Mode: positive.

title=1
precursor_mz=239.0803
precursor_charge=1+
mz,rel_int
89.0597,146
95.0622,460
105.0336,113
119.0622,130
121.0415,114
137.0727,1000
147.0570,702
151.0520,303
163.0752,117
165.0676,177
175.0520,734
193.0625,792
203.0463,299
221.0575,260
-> No annotation. It comes off at 0.6 min.

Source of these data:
Acquired on: Q Exactive
Study design: Human stool samples were stored either dry or in buffer to optimise fecal metabolomics sample handling. Paired samples from the same specimens were compared between the two storage conditions, alongside blanks, washes and standard mixes.
Run type: blank
Method: C18 RP UHPLC positive, Q Exactive
Data set: Neurogerm Core buffer-stored samples.
